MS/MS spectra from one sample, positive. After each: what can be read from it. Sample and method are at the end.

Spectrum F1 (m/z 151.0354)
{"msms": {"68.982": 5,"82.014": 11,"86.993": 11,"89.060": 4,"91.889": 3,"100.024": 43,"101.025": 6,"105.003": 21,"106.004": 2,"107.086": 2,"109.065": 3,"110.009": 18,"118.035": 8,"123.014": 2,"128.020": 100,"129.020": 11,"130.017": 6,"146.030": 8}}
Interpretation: Reads as magnesium adduct ion (MgC5H7N2O2+). Estimated probability 0.79. tR 225 s.

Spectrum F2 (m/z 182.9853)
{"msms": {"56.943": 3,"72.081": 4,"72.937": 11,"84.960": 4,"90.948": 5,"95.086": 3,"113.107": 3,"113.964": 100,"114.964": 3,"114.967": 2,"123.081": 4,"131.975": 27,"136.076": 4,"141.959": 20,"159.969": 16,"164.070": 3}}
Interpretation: Reads as inorganic or metal-containing ion. Estimated probability 0.80. tR 225 s.

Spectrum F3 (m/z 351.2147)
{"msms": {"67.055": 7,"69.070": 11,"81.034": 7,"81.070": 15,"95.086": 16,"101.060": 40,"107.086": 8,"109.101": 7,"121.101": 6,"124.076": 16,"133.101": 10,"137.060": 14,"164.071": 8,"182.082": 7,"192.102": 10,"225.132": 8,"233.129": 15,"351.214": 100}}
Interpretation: Low-mass fragments fit 137.060 C8H9O2+, 133.101 C10H13+, 124.076 C7H10NO+, 107.086 C8H11+, 101.060 C5H9O2+, 95.086 C7H11+, 81.070 C6H9+, 69.070 C5H9+. No confident formula. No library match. tR 225 s.

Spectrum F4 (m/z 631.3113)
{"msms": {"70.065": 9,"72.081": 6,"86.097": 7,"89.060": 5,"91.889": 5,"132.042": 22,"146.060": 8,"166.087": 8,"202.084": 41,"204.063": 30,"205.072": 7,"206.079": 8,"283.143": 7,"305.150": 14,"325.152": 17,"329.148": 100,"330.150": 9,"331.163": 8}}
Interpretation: Best ion formula, uncertain: C33H44N4NaO7+. Estimated probability 0.51. tR 226 s.
Possible structures for C33H44N4O7 [M+Na]+ (probability): CCC1=C(C)C(Cc2[nH]c(Cc3[nH]c(CC4NC(=O)C(C)=C4CCO)c(C)c3CCC(=O)O)c(CCC(=O)O)c2C)NC1=O: 0.25; not listed: 0.75

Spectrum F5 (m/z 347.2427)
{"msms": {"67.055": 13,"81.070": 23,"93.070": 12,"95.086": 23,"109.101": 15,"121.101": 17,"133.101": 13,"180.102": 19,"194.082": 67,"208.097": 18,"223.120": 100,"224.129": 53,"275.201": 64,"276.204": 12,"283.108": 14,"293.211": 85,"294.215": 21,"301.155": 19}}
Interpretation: Mass differences fit 3 H2O to 293.211. Fragment formulas: 293.211 C18H29O3+, 275.201 C18H27O2+. Composition C18H35O6+; not identified further. tR 226 s.

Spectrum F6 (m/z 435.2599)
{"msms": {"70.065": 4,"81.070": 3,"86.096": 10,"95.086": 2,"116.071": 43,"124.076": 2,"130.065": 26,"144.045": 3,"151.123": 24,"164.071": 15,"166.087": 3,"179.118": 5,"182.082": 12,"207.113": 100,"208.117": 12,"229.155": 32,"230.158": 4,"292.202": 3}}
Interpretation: Assigned ions: 229.155 C11H21N2O3+, 207.113 C11H15N2O2+, 164.071 C9H10NO2+, 151.123 C9H15N2+, 130.065 C9H8N+, 116.071 C5H10NO2+. Best ion formula, uncertain: C22H35N4O5+. Estimated probability 0.50. tR 227 s.

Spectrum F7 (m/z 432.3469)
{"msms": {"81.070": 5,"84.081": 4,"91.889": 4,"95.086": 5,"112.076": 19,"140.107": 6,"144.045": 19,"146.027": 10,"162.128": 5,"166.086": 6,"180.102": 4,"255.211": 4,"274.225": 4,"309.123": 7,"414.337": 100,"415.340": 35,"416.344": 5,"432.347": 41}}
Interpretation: Mass differences fit H2O to 414.337. Tentatively CC1CNC2C(C)C3C(CC4C5CCC6CC(O)CCC6(C)C5CCC43C)OC2(O)C1 or a related isomer (C27H45NO3, [M+H]+). Likely class: Steroids and steroid derivatives. Estimated probability 0.50. tR 229 s.
Possible structures for C27H45NO3 [M+H]+ (probability): CC1CNC2C(C)C3C(CC4C5CCC6CC(O)CCC6(C)C5CCC43C)OC2(O)C1: 0.35; CC1CNC2(CC1O)OC1CC3C4CCC5CC(O)CCC5(C)C4CCC3(C)C1C2C: 0.06; Peimine, CC1CCC2N(C1)CC1C3CC4C(CC(O)C5CC(O)CCC54C)C3CCC1C2(C)O: 0.03; not listed: 0.56

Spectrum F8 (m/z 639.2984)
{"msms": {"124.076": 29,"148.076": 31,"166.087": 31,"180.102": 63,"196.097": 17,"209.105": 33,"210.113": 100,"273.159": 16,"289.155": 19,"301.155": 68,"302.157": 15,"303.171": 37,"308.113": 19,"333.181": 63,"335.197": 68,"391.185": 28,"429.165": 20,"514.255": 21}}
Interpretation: Low-mass fragments fit 166.087 C9H12NO2+, 124.076 C7H10NO+. No confident formula. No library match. tR 229 s.

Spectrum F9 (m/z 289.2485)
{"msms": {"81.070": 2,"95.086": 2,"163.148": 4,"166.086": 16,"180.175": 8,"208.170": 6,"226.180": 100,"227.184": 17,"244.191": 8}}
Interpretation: Best ion formula, uncertain: C15H33N2O3+. Estimated probability 0.61. tR 230 s.

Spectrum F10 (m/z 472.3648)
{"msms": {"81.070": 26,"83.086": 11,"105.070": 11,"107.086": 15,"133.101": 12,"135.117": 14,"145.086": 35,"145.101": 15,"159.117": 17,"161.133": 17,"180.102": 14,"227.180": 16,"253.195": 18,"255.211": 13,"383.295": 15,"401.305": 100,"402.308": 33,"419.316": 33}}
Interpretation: Fragments: 419.316 C26H43O4+, 401.305 C26H41O3+, 145.086 C7H13O3+. Ion C26H50NO6+, likely [M+NH4]+ of C26H46O6; structure open. Likely class: Steroids and steroid derivatives. Estimated probability 0.85. tR 231 s.
Possible structures for C26H46O6 [M+NH4]+ (probability): 27-Norcholestanehexol, CC(CCC(O)C(O)CO)C1CCC2C3C(O)CC4CC(O)CCC4(C)C3CC(O)C12C: 0.44; not listed: 0.56

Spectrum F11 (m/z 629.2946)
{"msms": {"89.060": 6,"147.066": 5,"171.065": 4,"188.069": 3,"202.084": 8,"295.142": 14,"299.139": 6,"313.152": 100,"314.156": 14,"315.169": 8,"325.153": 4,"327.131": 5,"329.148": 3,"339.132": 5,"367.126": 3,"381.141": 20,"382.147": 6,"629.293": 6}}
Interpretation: Ion C33H42N4NaO7+, likely [M+Na]+ of C33H42N4O7; structure open. Likely class: Tetrapyrroles and derivatives. Estimated probability 0.81. tR 233 s.

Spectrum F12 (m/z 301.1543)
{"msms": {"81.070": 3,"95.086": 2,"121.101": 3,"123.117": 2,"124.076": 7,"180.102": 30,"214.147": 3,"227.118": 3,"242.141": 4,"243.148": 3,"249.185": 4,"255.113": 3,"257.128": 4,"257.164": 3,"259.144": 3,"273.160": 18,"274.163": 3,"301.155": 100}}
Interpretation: Mass differences fit CO to 273.160, C2H2O to 259.144, CO2 to 257.164. Ion C17H21N2O3+, likely [M+H]+ of C17H20N2O3; structure open. A better scan would help confirm this. Estimated probability 0.71. tR 234 s.
Possible structures for C17H20N2O3 [M+H]+ (probability): C=CC1=C(C)C(=O)NC1=CC1=NC(C)C(CCC(=O)O)=C1C: 0.15; CCc1c(C2COCc3c2[nH]c(C=O)c3C)[nH]c(C=O)c1C: 0.04; C=CC1=C(C)C(=Cc2[nH]c(C)c(CCC(=O)O)c2C)NC1=O: 0.03; not listed: 0.78

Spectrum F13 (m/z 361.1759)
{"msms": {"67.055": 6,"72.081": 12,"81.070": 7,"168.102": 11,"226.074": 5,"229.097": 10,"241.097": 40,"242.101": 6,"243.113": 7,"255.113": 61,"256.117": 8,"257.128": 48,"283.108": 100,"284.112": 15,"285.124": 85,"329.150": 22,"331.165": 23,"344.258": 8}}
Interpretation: Mass differences fit CH2O to 331.165, CH4O to 329.150. Main product ions: 285.124 C16H17N2O3+, 283.108 C16H15N2O3+, 255.113 C15H15N2O2+. Ion C19H25N2O5+, likely [M+H]+ of C19H24N2O5; structure open. Estimated probability 0.71. tR 234 s.

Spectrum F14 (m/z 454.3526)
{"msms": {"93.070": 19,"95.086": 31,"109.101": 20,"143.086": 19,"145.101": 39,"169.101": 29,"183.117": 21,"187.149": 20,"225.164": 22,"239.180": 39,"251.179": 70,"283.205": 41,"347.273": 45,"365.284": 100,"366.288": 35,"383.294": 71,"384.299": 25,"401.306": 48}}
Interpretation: Main product ions: 401.306 C26H41O3+, 383.294 C26H39O2+, 365.284 C26H37O+. Ion C26H48NO5+, likely [M+NH4]+ of C26H44O5; structure open. Likely class: Steroids and steroid derivatives. Estimated probability 0.89. tR 235 s.

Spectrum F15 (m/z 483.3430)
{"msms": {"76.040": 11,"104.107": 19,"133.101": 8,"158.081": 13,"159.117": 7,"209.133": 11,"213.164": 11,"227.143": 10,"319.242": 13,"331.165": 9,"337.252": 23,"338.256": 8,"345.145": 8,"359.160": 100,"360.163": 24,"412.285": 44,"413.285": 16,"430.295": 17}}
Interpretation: Fragment formulas: 430.295 C26H40NO4+, 412.285 C26H38NO3+, 337.252 C24H33O+, 319.242 C24H31+, 158.081 C7H12NO3+, 104.107 C5H14NO+. Composition C26H47N2O6+; not identified further. Likely class: Steroids and steroid derivatives. Estimated probability 0.98. tR 235 s.

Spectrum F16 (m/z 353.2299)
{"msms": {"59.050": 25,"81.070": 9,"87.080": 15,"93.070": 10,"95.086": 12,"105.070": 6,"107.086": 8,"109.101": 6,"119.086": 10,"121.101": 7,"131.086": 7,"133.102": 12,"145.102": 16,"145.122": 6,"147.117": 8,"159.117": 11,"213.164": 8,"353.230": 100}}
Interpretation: Best ion formula, uncertain: C18H34NaO5+. A better scan would help confirm this. Estimated probability 0.73. tR 236 s.

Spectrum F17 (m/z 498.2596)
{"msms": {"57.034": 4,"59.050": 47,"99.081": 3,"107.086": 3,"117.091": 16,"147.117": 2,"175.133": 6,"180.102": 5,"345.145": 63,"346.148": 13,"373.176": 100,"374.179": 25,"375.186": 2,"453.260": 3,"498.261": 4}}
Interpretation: Low-mass fragments fit 117.091 C6H13O2+, 59.050 C3H7O+. Candidate ion formulas, none certain: C27H36N3O6+, score 0.24. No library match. tR 237 s.

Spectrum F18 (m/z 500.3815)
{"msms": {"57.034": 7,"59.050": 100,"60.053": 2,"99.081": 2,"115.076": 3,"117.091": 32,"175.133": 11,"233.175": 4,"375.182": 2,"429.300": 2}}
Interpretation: [M+NH4]+ of C24H50O9, probably PPG (8), CC(O)COC(C)COC(C)COC(C)COC(C)COC(C)COC(C)COC(C)CO. Likely class: Organooxygen compounds. Estimated probability 0.71. tR 238 s.
Possible structures for C24H50O9 [M+NH4]+ (probability): PPG (8), CC(O)COC(C)COC(C)COC(C)COC(C)COC(C)COC(C)COC(C)CO: 0.71; CC(O)COC(C)COC(C)COC(C)COCC(C)OCC(C)OCC(C)OCC(C)O: 0.06; not listed: 0.23

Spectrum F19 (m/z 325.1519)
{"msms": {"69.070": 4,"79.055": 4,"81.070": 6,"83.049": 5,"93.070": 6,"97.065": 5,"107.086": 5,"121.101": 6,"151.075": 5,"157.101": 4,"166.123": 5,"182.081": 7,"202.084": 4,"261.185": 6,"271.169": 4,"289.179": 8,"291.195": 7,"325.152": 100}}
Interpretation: Ion C17H22N2NaO3+, likely [M+Na]+ of C17H22N2O3; structure open. This ion alone may not settle the call. Estimated probability 0.89. tR 240 s.

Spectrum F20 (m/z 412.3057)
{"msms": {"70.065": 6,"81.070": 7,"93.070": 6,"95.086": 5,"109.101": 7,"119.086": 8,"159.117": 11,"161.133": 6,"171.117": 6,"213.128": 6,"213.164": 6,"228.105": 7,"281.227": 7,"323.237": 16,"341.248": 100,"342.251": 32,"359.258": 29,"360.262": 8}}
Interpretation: Main product ions: 359.258 C23H35O3+, 341.248 C23H33O2+, 323.237 C23H31O+, 281.227 C21H29+, 159.117 C12H15+, 119.086 C9H11+. [M+NH4]+ of C23H38O5; best candidate, uncertain: Norcholic acid, CC(CC(=O)O)C1CCC2C3C(O)CC4CC(O)CCC4(C)C3CC(O)C12C. Likely class: Steroids and steroid derivatives. Estimated probability 0.52. tR 240 s.
Possible structures for C23H38O5 [M+NH4]+ (probability): Norcholic acid, CC(CC(=O)O)C1CCC2C3C(O)CC4CC(O)CCC4(C)C3CC(O)C12C: 0.52; CC(CCC(=O)O)C1CCC2C1C(O)CC1C2C(O)CC2CC(O)CCC21C: 0.08; CC(CCC(=O)O)C1CCC2C3C(O)CC4CC(O)CCC4C3CC(O)C12C: 0.05; Noravicholic acid, CC(CC(=O)O)C1C(O)CC2C3C(O)CC4CC(O)CCC4(C)C3CCC21C: 0.04; CC(CCC(=O)O)C1C(O)CC2C1CCC1C2C(O)CC2CC(O)CCC21C: 0.04; not listed: 0.27

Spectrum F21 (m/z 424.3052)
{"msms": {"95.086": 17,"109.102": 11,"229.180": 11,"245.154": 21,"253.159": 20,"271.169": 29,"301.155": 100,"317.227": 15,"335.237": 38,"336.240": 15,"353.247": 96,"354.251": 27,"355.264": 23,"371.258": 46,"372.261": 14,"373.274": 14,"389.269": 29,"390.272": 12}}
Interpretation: Mass differences fit H2O + NH3 to 389.269. Peaks explained: 371.258 C24H35O3+, 353.247 C24H33O2+, 335.237 C24H31O+. Composition C24H42NO5+; not identified further. tR 241 s.

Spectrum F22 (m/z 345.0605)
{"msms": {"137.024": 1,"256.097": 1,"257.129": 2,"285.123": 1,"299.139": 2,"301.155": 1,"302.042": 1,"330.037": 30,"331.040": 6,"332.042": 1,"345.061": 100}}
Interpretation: Best ion formula, uncertain: C17H13O8+. A better scan would help confirm this. Estimated probability 0.83. tR 242 s.
Possible structures for C17H12O8 [M+H]+ (probability): COc1cc2c(=O)oc3c(OC)c(O)cc4c(=O)oc(c1OC)c2c34: 0.18; COc1c(-c2ccc(O)c(O)c2)oc2c3oc(c3O)c(OC)c2c1=O: 0.04; COc1c(OC)c2oc(=O)c3cc(O)c(O)c4oc(=O)c(c1C)c2c43: 0.04; not listed: 0.74

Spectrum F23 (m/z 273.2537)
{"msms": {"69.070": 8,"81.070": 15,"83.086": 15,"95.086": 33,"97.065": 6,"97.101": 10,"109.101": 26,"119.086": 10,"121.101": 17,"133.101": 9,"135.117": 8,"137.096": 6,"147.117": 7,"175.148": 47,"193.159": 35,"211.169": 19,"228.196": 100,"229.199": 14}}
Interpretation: Mass differences fit C2H7N to 228.196. Low-mass fragments fit 109.101 C8H13+, 97.101 C7H13+, 95.086 C7H11+, 83.086 C6H11+, 81.070 C6H9+, 69.070 C5H9+. Candidate ion formulas, none certain: C15H33N2O2+, score 0.18. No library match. tR 242 s.

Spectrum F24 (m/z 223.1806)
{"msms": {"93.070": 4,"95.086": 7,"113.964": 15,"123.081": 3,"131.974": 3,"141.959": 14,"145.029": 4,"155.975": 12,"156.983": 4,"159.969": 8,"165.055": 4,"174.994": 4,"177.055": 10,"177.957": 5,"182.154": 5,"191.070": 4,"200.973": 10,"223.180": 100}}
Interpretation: Best ion formula, uncertain: C13H23N2O+. The call may need more than this one scan. tR 243 s.

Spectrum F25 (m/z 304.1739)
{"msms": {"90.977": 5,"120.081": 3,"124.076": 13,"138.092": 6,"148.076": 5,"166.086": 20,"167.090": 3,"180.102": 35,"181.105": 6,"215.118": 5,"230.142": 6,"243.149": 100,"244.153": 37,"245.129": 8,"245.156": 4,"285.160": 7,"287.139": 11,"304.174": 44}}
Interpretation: Low-mass fragments fit 138.092 C8H12NO+, 124.076 C7H10NO+. No confident formula. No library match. tR 243 s.

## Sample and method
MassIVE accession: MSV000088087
